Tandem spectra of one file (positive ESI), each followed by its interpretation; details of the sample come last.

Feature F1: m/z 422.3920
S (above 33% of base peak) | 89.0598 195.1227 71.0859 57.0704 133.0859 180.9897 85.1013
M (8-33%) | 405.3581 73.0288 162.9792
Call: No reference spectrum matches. Formula: undetermined. Small ions: 89.0598 C4H9O2+, 85.1013 C6H13+, 73.0288 C3H5O2+, 71.0859 C5H11+, 57.0704 C4H9+. Often a marker: 89.0598 (polyethylene glycol unit); isomers are possible. Observed at 5.0 min.

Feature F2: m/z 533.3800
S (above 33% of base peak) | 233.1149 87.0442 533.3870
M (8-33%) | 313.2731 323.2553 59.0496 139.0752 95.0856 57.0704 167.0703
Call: Best ion formula, uncertain: C30H54NaO6+. Confidence 0.54. Observed at 5.1 min.
Assigned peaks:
  57.0704: C4H9+
  59.0496: C3H7O+
  87.0442: C4H7O2+
  95.0856: C7H11+
  139.0752: C8H11O2+
  167.0703: C9H11O3+
  233.1149: C12H18NaO3+
  313.2731: C19H37O3+
  323.2553: C18H36NaO3+
  533.3870: C30H54NaO6+ precursor

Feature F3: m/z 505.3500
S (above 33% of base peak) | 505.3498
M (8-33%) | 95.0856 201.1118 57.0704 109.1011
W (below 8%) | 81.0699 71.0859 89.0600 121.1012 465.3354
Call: Best ion formula, uncertain: C28H50NaO6+. Confidence 0.58. Observed at 5.1 min.
Assigned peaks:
  57.0704: C4H9+
  71.0859: C5H11+
  81.0699: C6H9+
  95.0856: C7H11+
  109.1011: C8H13+
  201.1118: C10H17O4+
  505.3498: C28H50NaO6+ precursor

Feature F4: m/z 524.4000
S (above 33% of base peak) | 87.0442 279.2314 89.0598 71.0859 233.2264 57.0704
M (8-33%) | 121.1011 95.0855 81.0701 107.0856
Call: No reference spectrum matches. Formula: undetermined. Small ions: 107.0856 C8H11+, 95.0855 C7H11+, 89.0598 C4H9O2+, 87.0442 C4H7O2+, 81.0701 C6H9+, 71.0859 C5H11+, 57.0704 C4H9+. Often a marker: 89.0598 (polyethylene glycol unit); isomers are possible. Observed at 5.1 min.

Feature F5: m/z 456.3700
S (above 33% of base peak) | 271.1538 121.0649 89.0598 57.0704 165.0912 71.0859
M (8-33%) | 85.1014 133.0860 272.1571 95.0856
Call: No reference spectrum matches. Formula: undetermined. Small ions: 95.0856 C7H11+, 89.0598 C4H9O2+, 85.1014 C6H13+, 71.0859 C5H11+, 57.0704 C4H9+. Often a marker: 89.0598 (polyethylene glycol unit); isomers are possible. Observed at 5.1 min.

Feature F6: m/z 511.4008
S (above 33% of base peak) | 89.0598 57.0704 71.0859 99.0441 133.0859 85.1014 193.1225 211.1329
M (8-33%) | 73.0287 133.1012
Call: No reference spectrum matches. Formula candidates: C30H55O6+ (96% of fragment height). The first would be C30H54O6 as [M+H]+. Assuming C30H55O6+: assigned ions: 211.1329 C12H19O3+, 193.1225 C12H17O2+, 133.1012 C10H13+, 99.0441 C5H7O2+, 85.1014 C6H13+, 73.0287 C3H5O2+, 71.0859 C5H11+, 57.0704 C4H9+. Observed at 5.1 min.

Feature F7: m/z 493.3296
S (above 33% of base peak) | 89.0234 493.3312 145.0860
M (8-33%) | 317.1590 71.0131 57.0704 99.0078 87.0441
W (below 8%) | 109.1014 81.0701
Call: Best ion formula, uncertain: C30H46NaO4+. This scan alone may not settle the call. Confidence 0.80. Observed at 5.1 min.
Assigned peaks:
  57.0704: C4H9+
  71.0131: C3H3O2+
  81.0701: C6H9+
  87.0441: C4H7O2+
  89.0234: C3H5O3+
  99.0078: C4H3O3+
  109.1014: C8H13+
  145.0860: C7H13O3+
  493.3312: C30H46NaO4+ precursor
Chance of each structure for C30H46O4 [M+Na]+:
  enoxolone, CC1(C(=O)O)CCC2(C)CCC3(C)C(=CC(=O)C4C5(C)CCC(O)C(C)(C)C5CCC43C)C2C1 0.15
  not listed 0.85

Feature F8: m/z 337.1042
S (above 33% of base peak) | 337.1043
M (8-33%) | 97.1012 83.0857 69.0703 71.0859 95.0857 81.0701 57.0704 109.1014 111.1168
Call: Ion C18H18NaO5+, likely [M+Na]+ of C18H18O5; structure open. Confidence 0.81. Observed at 5.1 min.
Assigned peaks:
  57.0704: C4H9+
  69.0703: C5H9+
  71.0859: C5H11+
  81.0701: C6H9+
  83.0857: C6H11+
  95.0857: C7H11+
  97.1012: C7H13+
  109.1014: C8H13+
  337.1043: C18H18NaO5+ precursor

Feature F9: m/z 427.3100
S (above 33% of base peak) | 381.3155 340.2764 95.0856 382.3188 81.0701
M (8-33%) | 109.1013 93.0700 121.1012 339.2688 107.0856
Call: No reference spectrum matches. Formula: undetermined. Small ions: 109.1013 C8H13+, 107.0856 C8H11+, 95.0856 C7H11+, 93.0700 C7H9+, 81.0701 C6H9+. Observed at 5.1 min.

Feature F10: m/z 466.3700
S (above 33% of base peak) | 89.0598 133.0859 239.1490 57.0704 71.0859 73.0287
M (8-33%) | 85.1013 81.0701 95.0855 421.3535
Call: Ion C24H52NO7+, likely [M+NH4]+ of C24H48O7; structure open. This scan alone may not settle the call. Confidence 0.86. Observed at 5.1 min.
Assigned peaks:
  57.0704: C4H9+
  71.0859: C5H11+
  73.0287: C3H5O2+
  81.0701: C6H9+
  85.1013: C6H13+
  95.0855: C7H11+
  239.1490: C10H23O6+
  421.3535: C23H49O6+ (CH3NO lost)
Chance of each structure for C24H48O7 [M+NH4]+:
  CCCCCCCCCCCCCC(=O)OCCOCCOCCOCCOCCO 0.28
  not listed 0.72

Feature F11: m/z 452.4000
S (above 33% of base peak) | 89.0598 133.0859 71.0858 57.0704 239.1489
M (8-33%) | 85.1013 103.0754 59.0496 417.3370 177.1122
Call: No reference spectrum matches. Formula: undetermined. Small ions: 89.0598 C4H9O2+, 85.1013 C6H13+, 71.0858 C5H11+, 59.0496 C3H7O+, 57.0704 C4H9+. Often a marker: 89.0598 (polyethylene glycol unit); isomers are possible. Observed at 5.1 min.

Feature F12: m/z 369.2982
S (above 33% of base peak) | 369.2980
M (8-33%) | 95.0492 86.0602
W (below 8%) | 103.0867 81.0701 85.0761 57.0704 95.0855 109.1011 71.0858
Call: Best ion formula, uncertain: C22H41O4+. This scan alone may not settle the call. Confidence 0.72. Observed at 5.1 min.
Assigned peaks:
  57.0704: C4H9+
  71.0858: C5H11+
  81.0701: C6H9+
  95.0492: C6H7O+
  95.0855: C7H11+
  109.1011: C8H13+
  369.2980: C22H41O4+ precursor
Chance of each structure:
  9,10,12,13-tetrahydroxydocosanoic acid, CCCCCCCCCC(O)C(O)CC(O)C(O)CCCCCCCC(=O)O as [M+H-2H2O]+ 0.13
  CCCCCC1OC1CC1OC1CCCCCCCCCC(=O)OCC as [M+H]+ 0.03
  3-[1-(5-carboxypentyl)cyclopropyl]-2-methyldodecanoic acid, CCCCCCCCCC(C(C)C(=O)O)C1(CCCCCC(=O)O)CC1 as [M+H]+ 0.03
  not listed 0.81

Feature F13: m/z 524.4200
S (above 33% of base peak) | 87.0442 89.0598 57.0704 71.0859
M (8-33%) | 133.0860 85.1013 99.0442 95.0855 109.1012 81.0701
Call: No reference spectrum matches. Formula: undetermined. Small ions: 109.1012 C8H13+, 95.0855 C7H11+, 89.0598 C4H9O2+, 87.0442 C4H7O2+, 85.1013 C6H13+, 81.0701 C6H9+, 71.0859 C5H11+, 57.0704 C4H9+. Often a marker: 89.0598 (polyethylene glycol unit); isomers are possible. Observed at 5.1 min.

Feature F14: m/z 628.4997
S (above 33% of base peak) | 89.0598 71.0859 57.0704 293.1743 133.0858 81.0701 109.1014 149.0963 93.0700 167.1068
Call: Ion C32H70NO10+, likely [M+NH4]+ of C32H66O10; structure open. This scan alone may not settle the call. Confidence 0.80. Observed at 5.1 min.
Assigned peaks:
  57.0704: C4H9+
  71.0859: C5H11+
  81.0701: C6H9+
  89.0598: C4H9O2+
  93.0700: C7H9+
  109.1014: C8H13+
  133.0858: C6H13O3+
  149.0963: C10H13O+
  167.1068: C10H15O2+
  293.1743: C17H25O4+
Chance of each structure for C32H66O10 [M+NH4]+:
  CCCCCCCCCCCCCCOCCOCCOCCOCCOCCOCCOCCOCCOCCO 0.30
  CCCCCCCCCCCCOCC(CC)OCCOCCOCCOCCOCCOCCOCCOCCO 0.08
  CCCCCCCCCCCCOCCCCOCCOCCOCCOCCOCCOCCOCCOCCO 0.04
  not listed 0.58

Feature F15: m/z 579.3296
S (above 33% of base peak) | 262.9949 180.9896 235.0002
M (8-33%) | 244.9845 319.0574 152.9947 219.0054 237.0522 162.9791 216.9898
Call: Best ion formula, uncertain: C28H52O10P+. Confidence 0.67. Observed at 5.1 min.
Assigned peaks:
  152.9947: C3H6O5P+
  162.9791: C4H4O5P+
  180.9896: C4H6O6P+
  216.9898: C7H6O6P+
  219.0054: C7H8O6P+
  235.0002: C7H8O7P+
  237.0522: C8H14O6P+
  244.9845: C8H6O7P+
  262.9949: C8H8O8P+

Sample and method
Organism: Homo sapiens
Acquired on: Q Exactive
Sample: time: day 1; material: arm skin swab; method: C18 reverse phase, positive ESI, Q Exactive; extract: ethanol-water (9:1)
MassIVE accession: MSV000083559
